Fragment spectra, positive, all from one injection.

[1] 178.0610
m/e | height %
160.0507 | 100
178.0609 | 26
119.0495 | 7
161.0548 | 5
The ion is C8H8N3O2+. A better scan would help confirm this. Estimated probability 0.97. Retention 0.5 min.
Fragment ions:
160.0507 C8H6N3O+
178.0609 C8H8N3O2+ (precursor)

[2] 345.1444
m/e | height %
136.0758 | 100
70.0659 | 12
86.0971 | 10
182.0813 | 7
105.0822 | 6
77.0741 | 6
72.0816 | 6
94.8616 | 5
[M+H]+ of C18H20N2O5; probably Tyr-Tyr, NC(Cc1ccc(O)cc1)C(=O)NC(Cc1ccc(O)cc1)C(=O)O or a near isomer. Estimated probability 0.89. Retention 0.8 min.
Chance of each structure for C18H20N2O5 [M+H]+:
Tyr-Tyr, NC(Cc1ccc(O)cc1)C(=O)NC(Cc1ccc(O)cc1)C(=O)O 0.89
other 0.11
Fragment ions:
70.0659 C4H8N+
72.0816 C4H10N+
86.0971 C5H12N+
136.0758 C8H10NO+
182.0813 C9H12NO3+

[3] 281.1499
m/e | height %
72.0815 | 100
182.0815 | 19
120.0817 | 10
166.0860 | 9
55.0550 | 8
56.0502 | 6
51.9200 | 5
[M+H]+ of C14H20N2O4; probably Val-Tyr, CC(C)C(N)C(=O)NC(Cc1ccc(O)cc1)C(=O)O or a near isomer. Estimated probability 0.84. Retention 1.0 min.
Chance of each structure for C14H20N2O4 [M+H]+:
Val-Tyr, CC(C)C(N)C(=O)NC(Cc1ccc(O)cc1)C(=O)O 0.84
other 0.16
Fragment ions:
55.0550 C4H7+
56.0502 C3H6N+
72.0815 C4H10N+
120.0817 C8H10N+
166.0860 C9H12NO2+
182.0815 C9H12NO3+

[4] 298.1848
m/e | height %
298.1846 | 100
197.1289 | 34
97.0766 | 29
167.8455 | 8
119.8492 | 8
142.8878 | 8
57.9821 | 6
Ion formula probably C15H25N2O4+. The selected precursor is its M+1 isotope peak. Estimated probability 0.73. Retention 2.0 min.

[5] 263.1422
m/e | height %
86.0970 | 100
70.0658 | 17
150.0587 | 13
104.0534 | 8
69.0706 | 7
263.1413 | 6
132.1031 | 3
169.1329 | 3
Likely formula C11H22N2O3S ([M+H]+, ion C11H23N2O3S+). Estimated probability 0.93. Retention 2.4 min.
Chance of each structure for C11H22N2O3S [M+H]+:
Leu-met, CSCCC(NC(=O)C(N)CC(C)C)C(=O)O 0.17
H-Ile-Met-OH, CCC(C)C(N)C(=O)NC(CCSC)C(=O)O 0.07
other 0.76
Fragment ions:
69.0706 C5H9+
70.0658 C4H8N+
86.0970 C5H12N+
104.0534 C4H10NS+
150.0587 C5H12NO2S+
263.1413 C11H23N2O3S+ (precursor)

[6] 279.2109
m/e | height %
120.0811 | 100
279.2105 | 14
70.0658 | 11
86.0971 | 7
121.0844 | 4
Low-mass fragments fit 86.0971 C5H12N+, 70.0658 C4H8N+. Retention 2.7 min.

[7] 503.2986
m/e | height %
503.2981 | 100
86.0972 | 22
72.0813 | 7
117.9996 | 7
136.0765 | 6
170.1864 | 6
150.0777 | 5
Low-mass fragments fit 150.0777 C6H8N5+, 136.0765 C8H10NO+, 86.0972 C5H12N+, 72.0813 C4H10N+. Retention 2.7 min.

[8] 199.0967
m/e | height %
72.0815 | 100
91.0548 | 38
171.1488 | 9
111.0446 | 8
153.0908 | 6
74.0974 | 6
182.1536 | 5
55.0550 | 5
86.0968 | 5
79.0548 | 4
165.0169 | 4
The ion is C10H15O4+. A better scan would help confirm this. Some main peaks are unassigned, so the spectrum may be mixed. Retention 2.8 min.

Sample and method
Source: Rattus norvegicus
MS platform: Q Exactive
Preparation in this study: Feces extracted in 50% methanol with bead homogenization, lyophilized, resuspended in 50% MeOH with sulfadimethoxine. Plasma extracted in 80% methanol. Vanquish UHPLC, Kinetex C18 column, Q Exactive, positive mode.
Sleep: sleep deprivation
Extract: methanol-water methanol-water (1:1)
Strain: Sprague Dawley
Latitude and longitude as deposited: 42.06 N, 87.67 W
Method: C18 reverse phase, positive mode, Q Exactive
Material: feces
Treatment: prebiotic diet (GOS and polydextrose)
Time: time point 4
Dataset: ONR Primary - Stool and Plasma
Tags: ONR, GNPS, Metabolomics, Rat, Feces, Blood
